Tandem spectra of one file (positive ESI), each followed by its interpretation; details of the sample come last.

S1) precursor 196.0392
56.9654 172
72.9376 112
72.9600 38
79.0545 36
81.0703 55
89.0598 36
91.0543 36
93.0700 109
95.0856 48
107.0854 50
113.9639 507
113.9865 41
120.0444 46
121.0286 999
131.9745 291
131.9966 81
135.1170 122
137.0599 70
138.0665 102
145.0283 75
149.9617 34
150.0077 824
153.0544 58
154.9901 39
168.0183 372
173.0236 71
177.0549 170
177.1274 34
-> Likely calcium adduct ion: CaC6H10N3O2+. It comes off at 4.7 min.

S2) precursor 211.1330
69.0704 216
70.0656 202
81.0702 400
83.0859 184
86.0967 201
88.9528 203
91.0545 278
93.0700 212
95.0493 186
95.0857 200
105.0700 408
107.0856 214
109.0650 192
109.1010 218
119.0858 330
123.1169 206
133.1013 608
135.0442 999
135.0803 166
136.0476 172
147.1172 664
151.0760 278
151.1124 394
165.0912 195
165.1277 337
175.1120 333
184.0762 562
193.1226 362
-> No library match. Formula: undetermined. Mass differences fit H2O to 193.1226, CH2O2 to 165.1277, C2H4O2 to 151.1124, CH2O2 + H2O to 147.1172. Fragments with one fitting formula: 165.1277 C11H17O+, 151.1124 C10H15O+, 147.1172 C11H15+, 133.1013 C10H13+, 123.1169 C9H15+, 119.0858 C9H11+, 109.1010 C8H13+, 109.0650 C7H9O+, 107.0856 C8H11+, 105.0700 C8H9+, 95.0857 C7H11+, 95.0493 C6H7O+, 93.0700 C7H9+, 91.0545 C7H7+, 86.0967 C5H12N+, 83.0859 C6H11+, 81.0702 C6H9+, 69.0704 C5H9+. It comes off at 4.8 min.

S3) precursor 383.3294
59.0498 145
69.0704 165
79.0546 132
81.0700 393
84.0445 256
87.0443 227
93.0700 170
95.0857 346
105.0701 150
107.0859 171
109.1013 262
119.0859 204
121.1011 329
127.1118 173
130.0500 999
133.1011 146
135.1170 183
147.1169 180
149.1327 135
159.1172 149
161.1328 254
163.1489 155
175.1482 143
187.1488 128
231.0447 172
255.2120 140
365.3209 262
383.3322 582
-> The ion is C27H43O+. This scan alone may not settle the call. It comes off at 4.5 min.
Peaks:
  m/z 59.0498 C3H7O+
  m/z 69.0704 C5H9+
  m/z 79.0546 C6H7+
  m/z 81.0700 C6H9+
  m/z 93.0700 C7H9+
  m/z 95.0857 C7H11+
  m/z 105.0701 C8H9+
  m/z 107.0859 C8H11+
  m/z 109.1013 C8H13+
  m/z 119.0859 C9H11+
  m/z 121.1011 C9H13+
  m/z 127.1118 C8H15O+
  m/z 133.1011 C10H13+
  m/z 135.1170 C10H15+
  m/z 147.1169 C11H15+
  m/z 149.1327 C11H17+
  m/z 159.1172 C12H15+
  m/z 161.1328 C12H17+
  m/z 163.1489 C12H19+
  m/z 175.1482 C13H19+
  m/z 187.1488 C14H19+ (loss of C13H24O)
  m/z 255.2120 C19H27+ (loss of C8H16O)
  m/z 365.3209 C27H41+ (loss of H2O)
  m/z 383.3322 precursor
Structure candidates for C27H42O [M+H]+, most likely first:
  7-dehydrodesmosterol, CC(C)=CCCC(C)C1CCC2C3=CC=C4CC(O)CCC4(C)C3CCC21C: 27%
  CC(=CCCC(C)C1CCC2C3=CC=C4CCCCC4(C)C3CCC21C)CO: 11%
  C=C(CCC=C1CCC2C3=CCC4CC(O)CCC4(C)C3CCC12C)C(C)C (in silico): 5%
  something else: 57%

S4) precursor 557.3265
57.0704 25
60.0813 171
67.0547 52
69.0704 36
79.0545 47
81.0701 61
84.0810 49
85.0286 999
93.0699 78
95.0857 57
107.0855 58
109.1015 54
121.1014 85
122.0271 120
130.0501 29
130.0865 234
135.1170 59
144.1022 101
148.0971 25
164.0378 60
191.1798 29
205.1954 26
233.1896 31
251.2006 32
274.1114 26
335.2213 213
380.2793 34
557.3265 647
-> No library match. Candidate ion formulas, none certain: C28H49N2O7S+ (100% of fragment height). Fragments with one fitting formula: 144.1022 C7H14NO2+, 135.1170 C10H15+, 130.0865 C6H12NO2+, 121.1014 C9H13+, 109.1015 C8H13+, 107.0855 C8H11+, 95.0857 C7H11+, 93.0699 C7H9+, 85.0286 C4H5O2+, 81.0701 C6H9+, 67.0547 C5H7+, 60.0813 C3H10N+. It comes off at 4.6 min.

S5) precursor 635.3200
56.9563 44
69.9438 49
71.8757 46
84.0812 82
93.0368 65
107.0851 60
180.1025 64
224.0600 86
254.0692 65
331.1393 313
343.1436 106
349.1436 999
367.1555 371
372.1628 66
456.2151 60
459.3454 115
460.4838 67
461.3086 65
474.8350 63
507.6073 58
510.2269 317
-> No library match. Formula: undetermined. Fragments with one fitting formula: 107.0851 C8H11+, 84.0812 C5H10N+. It comes off at 4.6 min.

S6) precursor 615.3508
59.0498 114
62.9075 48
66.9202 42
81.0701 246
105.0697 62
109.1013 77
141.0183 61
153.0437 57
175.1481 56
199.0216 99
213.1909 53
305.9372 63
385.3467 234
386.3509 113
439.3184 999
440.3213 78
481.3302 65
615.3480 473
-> [M+Na]+ of C33H52O9; a weak lead is C=C1CCC(O)CC1=CC=C1CCCC2(C)C1CCC2C(C)CCC(OC1OC(C(=O)O)C(O)C(O)C1O)C(C)(C)O or something close to it. It comes off at 4.7 min.
Peaks:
  m/z 59.0498 C3H7O+
  m/z 81.0701 C6H9+
  m/z 105.0697 C8H9+
  m/z 109.1013 C8H13+
  m/z 141.0183 C6H5O4+
  m/z 175.1481 C13H19+
  m/z 199.0216 C6H8NaO6+
  m/z 439.3184 C27H44NaO3+ (loss of C6H8O6)
  m/z 615.3480 precursor
Structure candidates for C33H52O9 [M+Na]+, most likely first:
  C=C1CCC(O)CC1=CC=C1CCCC2(C)C1CCC2C(C)CCC(OC1OC(C(=O)O)C(O)C(O)C1O)C(C)(C)O: 34%
  something else: 66%

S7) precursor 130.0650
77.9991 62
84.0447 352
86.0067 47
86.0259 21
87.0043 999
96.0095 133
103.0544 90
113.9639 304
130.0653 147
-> Tentative composition C9H8N+. May be an in-source fragment. Some main peaks are unassigned, so the spectrum may be mixed. It comes off at 4.8 min.

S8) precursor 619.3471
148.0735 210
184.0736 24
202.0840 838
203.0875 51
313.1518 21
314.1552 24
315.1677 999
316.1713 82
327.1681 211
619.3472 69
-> [M+Na]+ of C33H48N4O6, probably Stercobilinogen, CCC1C(=O)NC(Cc2[nH]c(Cc3[nH]c(CC4NC(=O)C(C)C4CC)c(C)c3CCC(=O)O)c(CCC(=O)O)c2C)C1C. It comes off at 4.5 min.
Peaks:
  m/z 148.0735 C7H11NNaO+
  m/z 202.0840 C10H13NNaO2+
  m/z 619.3472 precursor
Structure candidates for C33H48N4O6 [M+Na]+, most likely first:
  Stercobilinogen, CCC1C(=O)NC(Cc2[nH]c(Cc3[nH]c(CC4NC(=O)C(C)C4CC)c(C)c3CCC(=O)O)c(CCC(=O)O)c2C)C1C: 77%
  something else: 23%

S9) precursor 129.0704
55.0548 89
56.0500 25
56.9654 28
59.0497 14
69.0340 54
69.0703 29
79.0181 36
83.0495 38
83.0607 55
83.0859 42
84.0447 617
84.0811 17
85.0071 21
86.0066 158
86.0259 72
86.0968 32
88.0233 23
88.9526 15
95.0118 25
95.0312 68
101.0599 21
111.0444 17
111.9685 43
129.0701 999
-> Tentative composition C10H9+. It comes off at 4.6 min.

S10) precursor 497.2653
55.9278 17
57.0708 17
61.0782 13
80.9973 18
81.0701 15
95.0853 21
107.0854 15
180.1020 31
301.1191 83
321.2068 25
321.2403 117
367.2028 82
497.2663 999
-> C23H42N2NaO6S+; most likely C23H42N2O6S as [M+Na]+. No structure assigned. This ion alone may not settle the call. It comes off at 4.5 min.
Peaks:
  m/z 57.0708 C4H9+
  m/z 80.9973 C4HO2+
  m/z 81.0701 C6H9+
  m/z 95.0853 C7H11+
  m/z 107.0854 C8H11+
  m/z 180.1020 C10H14NO2+
  m/z 301.1191 C11H22N2NaO4S+ (loss of C12H20O2)
  m/z 321.2068 C19H29O4+ (loss of C4H13N2NaO2S)
  m/z 367.2028 C17H32N2NaO3S+ (loss of C6H10O3)
  m/z 497.2663 precursor

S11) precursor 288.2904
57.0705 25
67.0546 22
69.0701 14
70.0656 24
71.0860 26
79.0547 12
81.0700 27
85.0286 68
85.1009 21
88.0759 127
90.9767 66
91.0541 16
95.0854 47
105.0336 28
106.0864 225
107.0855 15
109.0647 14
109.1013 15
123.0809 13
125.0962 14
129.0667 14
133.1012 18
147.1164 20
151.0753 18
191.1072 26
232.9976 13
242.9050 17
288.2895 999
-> Tentative composition C17H38NO2+. It comes off at 4.6 min.
Peaks:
  m/z 57.0705 C4H9+
  m/z 67.0546 C5H7+
  m/z 69.0701 C5H9+
  m/z 70.0656 C4H8N+
  m/z 71.0860 C5H11+
  m/z 79.0547 C6H7+
  m/z 81.0700 C6H9+
  m/z 85.1009 C6H13+
  m/z 88.0759 C4H10NO+
  m/z 95.0854 C7H11+ (loss of C10H27NO2)
  m/z 106.0864 C4H12NO2+ (loss of C13H26)
  m/z 107.0855 C8H11+ (loss of C9H27NO2)
  m/z 109.1013 C8H13+ (loss of C9H25NO2)
  m/z 125.0962 C8H13O+ (loss of C9H25NO)
  m/z 288.2895 precursor
Structure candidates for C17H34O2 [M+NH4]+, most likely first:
  Methyl hexadecanoate, CCCCCCCCCCCCCCCC(=O)OC: 30%
  FA 17:0, CCCCCCCCCCCCCCCCC(=O)O: 12%
  something else: 58%

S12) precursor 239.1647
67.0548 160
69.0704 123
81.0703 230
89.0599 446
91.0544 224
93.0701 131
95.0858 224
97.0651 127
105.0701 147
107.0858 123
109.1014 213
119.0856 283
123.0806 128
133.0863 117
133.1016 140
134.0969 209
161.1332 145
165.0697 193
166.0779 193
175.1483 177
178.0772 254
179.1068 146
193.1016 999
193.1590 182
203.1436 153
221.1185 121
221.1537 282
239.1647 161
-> The ion is C14H23O3+. It comes off at 4.7 min.
Peaks:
  m/z 67.0548 C5H7+ (loss of C9H16O3)
  m/z 69.0704 C5H9+ (loss of C9H14O3)
  m/z 81.0703 C6H9+ (loss of C8H14O3)
  m/z 91.0544 C7H7+ (loss of C7H16O3)
  m/z 93.0701 C7H9+ (loss of C7H14O3)
  m/z 95.0858 C7H11+ (loss of C7H12O3)
  m/z 97.0651 C6H9O+ (loss of C8H14O2)
  m/z 105.0701 C8H9+ (loss of C6H14O3)
  m/z 107.0858 C8H11+ (loss of C6H12O3)
  m/z 109.1014 C8H13+ (loss of C6H10O3)
  m/z 119.0856 C9H11+ (loss of C5H12O3)
  m/z 123.0806 C8H11O+ (loss of C6H12O2)
  m/z 133.1016 C10H13+ (loss of C4H10O3)
  m/z 161.1332 C12H17+ (loss of C2H6O3)
  m/z 175.1483 C13H19+ (loss of CH2O2 + H2O)
  m/z 179.1068 C11H15O2+ (loss of C3H8O)
  m/z 193.1590 C13H21O+ (loss of CH2O2)
  m/z 203.1436 C14H19O+ (loss of 2 H2O)
  m/z 221.1537 C14H21O2+ (loss of H2O)
  m/z 239.1647 precursor

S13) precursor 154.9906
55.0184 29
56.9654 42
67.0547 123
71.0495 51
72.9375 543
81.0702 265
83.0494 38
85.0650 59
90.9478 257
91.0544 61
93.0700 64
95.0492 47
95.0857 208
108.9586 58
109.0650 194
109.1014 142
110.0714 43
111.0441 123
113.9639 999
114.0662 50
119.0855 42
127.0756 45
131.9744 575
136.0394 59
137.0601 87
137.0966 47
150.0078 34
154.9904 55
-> Likely iron adduct ion: FeC4H7N2O+. It comes off at 4.6 min.

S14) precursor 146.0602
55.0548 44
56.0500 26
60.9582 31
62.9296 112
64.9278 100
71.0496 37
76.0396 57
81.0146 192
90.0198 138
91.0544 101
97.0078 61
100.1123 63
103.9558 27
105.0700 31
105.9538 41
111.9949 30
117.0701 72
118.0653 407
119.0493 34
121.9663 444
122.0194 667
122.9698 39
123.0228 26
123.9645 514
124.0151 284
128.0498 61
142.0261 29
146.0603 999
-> Tentative composition C9H8NO+. Some main peaks are unassigned, so the spectrum may be mixed. It comes off at 4.6 min.

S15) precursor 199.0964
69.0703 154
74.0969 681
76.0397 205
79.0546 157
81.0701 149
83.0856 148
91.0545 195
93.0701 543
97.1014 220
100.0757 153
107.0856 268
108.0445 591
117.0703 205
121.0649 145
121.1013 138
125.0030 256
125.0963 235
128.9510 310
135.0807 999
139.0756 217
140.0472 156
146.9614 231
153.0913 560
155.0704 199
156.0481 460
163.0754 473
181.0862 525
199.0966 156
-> C10H15O4+; most likely C10H14O4 as [M+H]+. No structure assigned. This scan alone may not settle the call. It comes off at 4.5 min.
Peaks:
  m/z 69.0703 C5H9+ (loss of C5H6O4)
  m/z 79.0546 C6H7+ (loss of C4H8O4)
  m/z 81.0701 C6H9+ (loss of C4H6O4)
  m/z 83.0856 C6H11+ (loss of C4H4O4)
  m/z 91.0545 C7H7+ (loss of C3H8O4)
  m/z 93.0701 C7H9+ (loss of C3H6O4)
  m/z 97.1014 C7H13+ (loss of C3H2O4)
  m/z 107.0856 C8H11+ (loss of C2H4O4)
  m/z 117.0703 C9H9+ (loss of CH6O4)
  m/z 121.0649 C8H9O+ (loss of C2H6O3)
  m/z 121.1013 C9H13+ (loss of CH2O4)
  m/z 125.0963 C8H13O+ (loss of C2H2O3)
  m/z 135.0807 C9H11O+ (loss of CH2O2 + H2O)
  m/z 139.0756 C8H11O2+ (loss of C2H4O2)
  m/z 140.0472 C7H8O3+•
  m/z 153.0913 C9H13O2+ (loss of CH2O2)
  m/z 155.0704 C8H11O3+ (loss of C2H4O)
  m/z 163.0754 C10H11O2+ (loss of 2 H2O)
  m/z 181.0862 C10H13O3+ (loss of H2O)
  m/z 199.0966 precursor

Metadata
Organism or sample type: Homo sapiens
Acquired on: Q Exactive
Material: urine
Clinical group: healthy
Method: C18 positive ESI, Q Exactive
Extract: methanol
Project: Amerindians UrbanizationGradient
Keywords: feces, urine, skin, urban
MassIVE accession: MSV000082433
